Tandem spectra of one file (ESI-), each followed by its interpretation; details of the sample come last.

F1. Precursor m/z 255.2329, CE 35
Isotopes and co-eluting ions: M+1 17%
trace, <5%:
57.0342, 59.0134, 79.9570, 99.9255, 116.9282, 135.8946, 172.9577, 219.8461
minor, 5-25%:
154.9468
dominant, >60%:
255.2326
Peaks explained: 59.0134 C2H3O2-, 57.0342 C3H5O-. Best ion formula, uncertain: C16H31O2-. RT 0.7 min.

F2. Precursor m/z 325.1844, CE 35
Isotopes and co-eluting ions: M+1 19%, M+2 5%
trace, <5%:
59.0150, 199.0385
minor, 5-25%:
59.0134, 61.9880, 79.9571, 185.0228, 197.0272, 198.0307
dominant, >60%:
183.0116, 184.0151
The ion is C18H29O3S-. Class: Benzene and substituted derivatives. This scan alone may not settle the call. RT 0.7 min.

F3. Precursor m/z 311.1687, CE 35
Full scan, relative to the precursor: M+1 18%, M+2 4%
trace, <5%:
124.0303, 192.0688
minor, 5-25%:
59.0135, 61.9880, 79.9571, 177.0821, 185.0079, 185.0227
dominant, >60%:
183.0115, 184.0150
Likely formula C17H28O3S ([M-H]-, ion C17H27O3S-). Class: Benzene and substituted derivatives. This scan alone may not settle the call. RT 0.7 min.
Ranked candidates for C17H28O3S [M-H]-: 0.07 4-undecan-3-ylbenzenesulfonic acid, CCCCCCCCC(CC)c1ccc(S(=O)(=O)O)cc1 | 0.05 4-undecylbenzenesulfonic acid, CCCCCCCCCCCc1ccc(S(=O)(=O)O)cc1 | 0.03 C11-LAS, CCCCCCC(CCCC)c1ccc(S(=O)(=O)O)cc1 | 0.03 4-undecan-2-ylbenzenesulfonic acid, CCCCCCCCCC(C)c1ccc(S(=O)(=O)O)cc1 | 0.82 not listed

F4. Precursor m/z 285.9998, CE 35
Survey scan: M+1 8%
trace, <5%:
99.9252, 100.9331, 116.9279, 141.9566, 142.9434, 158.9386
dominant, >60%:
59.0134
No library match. Formula candidates: C5H10N3O7P2- (score 0.16, explains 51%). Fragments with one fitting formula: 59.0134 C2H3O2-. RT 0.7 min.

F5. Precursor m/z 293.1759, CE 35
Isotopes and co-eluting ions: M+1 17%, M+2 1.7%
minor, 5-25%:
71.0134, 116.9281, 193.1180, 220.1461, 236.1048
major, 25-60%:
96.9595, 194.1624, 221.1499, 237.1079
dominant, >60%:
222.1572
Best ion formula, uncertain: C17H25O4-. Some main peaks are unassigned, so the spectrum may be mixed. RT 0.7 min.

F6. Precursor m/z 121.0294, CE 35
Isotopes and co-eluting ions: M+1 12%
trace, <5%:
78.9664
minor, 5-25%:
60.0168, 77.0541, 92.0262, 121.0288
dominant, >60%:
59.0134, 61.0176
Likely formula C7H6O2 ([M-H]-, ion C7H5O2-). RT 0.7 min.

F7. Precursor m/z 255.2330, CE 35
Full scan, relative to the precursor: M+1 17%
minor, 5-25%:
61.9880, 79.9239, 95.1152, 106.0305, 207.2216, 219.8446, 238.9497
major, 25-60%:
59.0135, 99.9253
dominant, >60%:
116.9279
Best ion formula, uncertain: C16H31O2-. Some main peaks are unassigned, so the spectrum may be mixed. RT 0.7 min.

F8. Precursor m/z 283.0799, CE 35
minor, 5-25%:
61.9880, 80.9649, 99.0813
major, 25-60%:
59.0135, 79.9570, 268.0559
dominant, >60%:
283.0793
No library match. No confident formula. Fragments with one fitting formula: 99.0813 C6H11O-, 59.0135 C2H3O2-. The spectrum may be mixed. RT 0.7 min.

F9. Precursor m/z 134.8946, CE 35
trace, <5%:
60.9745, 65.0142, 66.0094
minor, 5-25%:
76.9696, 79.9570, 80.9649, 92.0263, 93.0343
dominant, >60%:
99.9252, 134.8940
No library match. No confident formula. RT 0.7 min.

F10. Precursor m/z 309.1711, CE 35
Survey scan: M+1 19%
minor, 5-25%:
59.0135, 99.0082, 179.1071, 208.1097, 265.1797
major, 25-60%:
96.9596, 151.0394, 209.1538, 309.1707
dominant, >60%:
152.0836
Likely formula C17H26O5 ([M-H]-, ion C17H25O5-). RT 0.7 min.

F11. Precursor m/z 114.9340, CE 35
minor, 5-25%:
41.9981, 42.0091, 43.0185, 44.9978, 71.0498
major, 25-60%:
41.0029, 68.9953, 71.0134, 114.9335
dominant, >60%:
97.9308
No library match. No confident formula. The spectrum may be mixed. RT 0.7 min.

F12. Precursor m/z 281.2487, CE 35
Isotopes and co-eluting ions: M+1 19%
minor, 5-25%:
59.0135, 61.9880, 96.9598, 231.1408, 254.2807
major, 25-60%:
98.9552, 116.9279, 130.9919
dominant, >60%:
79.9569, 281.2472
Best ion formula, uncertain: C18H33O2-. This scan alone may not settle the call. Some main peaks are unassigned, so the spectrum may be mixed. RT 0.7 min.

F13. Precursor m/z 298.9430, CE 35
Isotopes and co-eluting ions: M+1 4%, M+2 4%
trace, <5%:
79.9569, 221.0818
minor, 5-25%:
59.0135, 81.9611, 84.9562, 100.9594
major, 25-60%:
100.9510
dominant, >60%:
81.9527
Reads as inorganic or metal-containing ion. RT 0.7 min.

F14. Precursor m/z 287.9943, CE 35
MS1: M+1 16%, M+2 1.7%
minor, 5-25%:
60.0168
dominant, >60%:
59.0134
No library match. Formula candidates: C8H8N3O5P2- (score 0.23, explains 60%). Fragments with one fitting formula: 59.0134 C2H3O2-. RT 0.7 min.

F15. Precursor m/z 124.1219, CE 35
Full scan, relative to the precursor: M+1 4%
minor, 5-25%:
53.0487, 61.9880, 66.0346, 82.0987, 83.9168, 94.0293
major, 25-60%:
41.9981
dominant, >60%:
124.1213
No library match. No confident formula. RT 0.7 min.

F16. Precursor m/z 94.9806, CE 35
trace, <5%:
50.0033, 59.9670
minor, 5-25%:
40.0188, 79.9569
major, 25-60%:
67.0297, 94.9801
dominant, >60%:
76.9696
Reads as inorganic or metal-containing ion. RT 0.7 min.

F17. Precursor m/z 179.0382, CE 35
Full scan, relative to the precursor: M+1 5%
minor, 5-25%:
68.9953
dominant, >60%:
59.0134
Likely formula C6H12O4S ([M-H]-, ion C6H11O4S-). This scan alone may not settle the call. RT 0.7 min.

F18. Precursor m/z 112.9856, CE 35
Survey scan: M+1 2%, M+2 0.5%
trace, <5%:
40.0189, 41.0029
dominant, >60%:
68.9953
Tentatively Trifluoroacetic acid, O=C(O)C(F)(F)F or a related isomer (C2HF3O2, [M-H]-). Class: Carboxylic acids and derivatives. RT 0.7 min.
Ranked candidates for C2HF3O2 [M-H]-: 0.49 Trifluoroacetic acid, O=C(O)C(F)(F)F | 0.51 not listed

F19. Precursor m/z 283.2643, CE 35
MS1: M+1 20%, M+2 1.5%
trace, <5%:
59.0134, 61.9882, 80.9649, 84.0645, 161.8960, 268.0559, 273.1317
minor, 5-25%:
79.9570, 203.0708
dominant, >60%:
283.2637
Best ion formula, uncertain: C18H35O2-. RT 0.7 min.

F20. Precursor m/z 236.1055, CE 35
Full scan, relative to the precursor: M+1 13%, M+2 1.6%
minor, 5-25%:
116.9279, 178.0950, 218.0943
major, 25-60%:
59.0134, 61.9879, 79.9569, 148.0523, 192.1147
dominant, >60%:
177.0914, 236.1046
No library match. Formula candidates: C9H19NO4P- (score 0.16, explains 62%). Precursor loses CO2 to 192.1147. Fragments with one fitting formula: 59.0134 C2H3O2-. RT 0.7 min.

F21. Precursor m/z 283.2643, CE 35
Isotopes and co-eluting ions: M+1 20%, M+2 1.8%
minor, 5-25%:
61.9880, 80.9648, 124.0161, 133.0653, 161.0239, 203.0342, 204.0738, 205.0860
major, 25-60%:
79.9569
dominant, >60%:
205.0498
The ion is C18H35O2-. This scan alone may not settle the call. Some main peaks are unassigned, so the spectrum may be mixed. RT 0.7 min.

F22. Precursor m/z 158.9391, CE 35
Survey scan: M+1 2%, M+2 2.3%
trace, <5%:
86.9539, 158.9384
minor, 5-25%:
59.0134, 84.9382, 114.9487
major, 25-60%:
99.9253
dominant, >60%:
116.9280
Reads as inorganic or metal-containing ion. RT 0.8 min.

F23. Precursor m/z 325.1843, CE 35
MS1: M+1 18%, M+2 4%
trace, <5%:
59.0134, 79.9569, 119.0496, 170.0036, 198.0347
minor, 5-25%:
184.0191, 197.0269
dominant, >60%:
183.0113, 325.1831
Tentatively 4-dodecan-6-ylbenzenesulfonic acid, CCCCCCC(CCCCC)c1ccc(S(=O)(=O)O)cc1 or a related isomer (C18H30O3S, [M-H]-). RT 0.8 min.
Ranked candidates for C18H30O3S [M-H]-: 0.30 4-dodecan-3-ylbenzenesulfonic acid, CCCCCCCCCC(CC)c1ccc(S(=O)(=O)O)cc1 | 0.09 4-dodecan-2-ylbenzenesulfonic acid, CCCCCCCCCCC(C)c1ccc(S(=O)(=O)O)cc1 | 0.03 4-dodecan-6-ylbenzenesulfonic acid, CCCCCCC(CCCCC)c1ccc(S(=O)(=O)O)cc1 | 0.03 4-(4,6,8-trimethylnonan-3-yl)benzenesulfonic acid, CCC(c1ccc(S(=O)(=O)O)cc1)C(C)CC(C)CC(C)C | 0.55 not listed

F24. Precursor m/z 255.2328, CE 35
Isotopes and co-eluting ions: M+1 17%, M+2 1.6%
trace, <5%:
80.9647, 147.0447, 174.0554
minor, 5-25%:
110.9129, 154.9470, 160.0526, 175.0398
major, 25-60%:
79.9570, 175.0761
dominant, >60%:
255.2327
Best ion formula, uncertain: C16H31O2-. This scan alone may not settle the call. RT 0.8 min.

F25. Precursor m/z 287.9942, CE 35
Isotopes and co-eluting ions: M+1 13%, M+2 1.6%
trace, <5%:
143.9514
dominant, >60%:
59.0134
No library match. Formula candidates: C8H8N3O5P2- (score 0.33, explains 93%). Fragments with one fitting formula: 59.0134 C2H3O2-. RT 0.8 min.

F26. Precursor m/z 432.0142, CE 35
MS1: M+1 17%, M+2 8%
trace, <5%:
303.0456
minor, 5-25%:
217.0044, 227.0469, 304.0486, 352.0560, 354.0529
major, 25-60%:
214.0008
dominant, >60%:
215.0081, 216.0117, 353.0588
Likely formula C15H13F2N3O6S2 ([M-H]-, ion C15H12F2N3O6S2-). This scan alone may not settle the call. RT 0.8 min.
Ranked candidates for C15H13F2N3O6S2 [M-H]-: 0.13 COc1c(OS(=O)(=O)O)ccnc1CSc1nc2ccc(OC(F)F)cc2[nH]1 (in silico) | 0.87 not listed

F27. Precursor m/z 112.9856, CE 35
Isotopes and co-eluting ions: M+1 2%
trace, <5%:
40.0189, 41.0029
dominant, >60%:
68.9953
Tentatively Trifluoroacetic acid, O=C(O)C(F)(F)F or a related isomer (C2HF3O2, [M-H]-). RT 0.8 min.
Ranked candidates for C2HF3O2 [M-H]-: 0.49 Trifluoroacetic acid, O=C(O)C(F)(F)F | 0.51 not listed

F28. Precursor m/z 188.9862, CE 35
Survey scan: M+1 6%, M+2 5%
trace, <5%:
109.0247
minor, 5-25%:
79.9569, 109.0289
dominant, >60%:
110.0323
Likely formula C6H6O5S ([M-H]-, ion C6H5O5S-). Some main peaks are unassigned, so the spectrum may be mixed. RT 0.8 min.

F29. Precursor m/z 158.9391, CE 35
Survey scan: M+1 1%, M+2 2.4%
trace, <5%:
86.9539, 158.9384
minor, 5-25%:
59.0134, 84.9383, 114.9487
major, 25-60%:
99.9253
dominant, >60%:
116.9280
Reads as inorganic or metal-containing ion. RT 0.8 min.

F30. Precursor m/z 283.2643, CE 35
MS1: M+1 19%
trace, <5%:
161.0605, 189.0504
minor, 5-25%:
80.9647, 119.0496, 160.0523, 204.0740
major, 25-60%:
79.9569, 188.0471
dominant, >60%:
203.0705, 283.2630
Best ion formula, uncertain: C18H35O2-. Some main peaks are unassigned, so the spectrum may be mixed. RT 0.8 min.

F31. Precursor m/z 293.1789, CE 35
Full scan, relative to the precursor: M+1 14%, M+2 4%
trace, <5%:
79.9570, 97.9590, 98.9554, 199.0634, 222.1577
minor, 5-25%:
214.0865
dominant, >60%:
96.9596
Likely formula C14H30O4S ([M-H]-, ion C14H29O4S-). This scan alone may not settle the call. RT 0.9 min.
Ranked candidates for C14H30O4S [M-H]-: 0.30 Myristyl sulfate, CCCCCCCCCCCCCCOS(=O)(=O)O | 0.10 sodium-tetradecyl-sulfate, CCCCC(CC)CCC(CC(C)C)OS(=O)(=O)O | 0.60 not listed

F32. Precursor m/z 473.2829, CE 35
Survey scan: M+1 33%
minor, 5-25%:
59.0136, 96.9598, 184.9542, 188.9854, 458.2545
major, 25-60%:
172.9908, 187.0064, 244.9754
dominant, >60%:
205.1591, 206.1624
Likely formula C28H43O4P ([M-H]-, ion C28H42O4P-). Some main peaks are unassigned, so the spectrum may be mixed. RT 0.9 min.

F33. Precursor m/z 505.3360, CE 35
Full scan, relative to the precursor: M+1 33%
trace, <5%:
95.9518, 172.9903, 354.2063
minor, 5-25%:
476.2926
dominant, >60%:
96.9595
Best ion formula, uncertain: C30H49O4S-. RT 0.9 min.

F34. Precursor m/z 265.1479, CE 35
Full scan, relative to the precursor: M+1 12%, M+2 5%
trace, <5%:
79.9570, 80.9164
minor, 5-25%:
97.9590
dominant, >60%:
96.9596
Likely Dodecyl sulfate, CCCCCCCCCCCCOS(=O)(=O)O or a close isomer (C12H26O4S, [M-H]-). RT 0.9 min.
Ranked candidates for C12H26O4S [M-H]-: 0.79 Dodecyl sulfate, CCCCCCCCCCCCOS(=O)(=O)O | 0.21 not listed

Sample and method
Sample origin: Homo sapiens
MS platform: Thermo Orbitrap Fusion Lumos Tribrid
Sample: method: HILIC negative; time: day 28 after CAR T infusion; material: bone marrow serum; clinical group: leukemia, short-term responder to CD19 CAR T therapy; treatment: CD19 CAR T cell therapy; sample source: Bone marrow serum
Project: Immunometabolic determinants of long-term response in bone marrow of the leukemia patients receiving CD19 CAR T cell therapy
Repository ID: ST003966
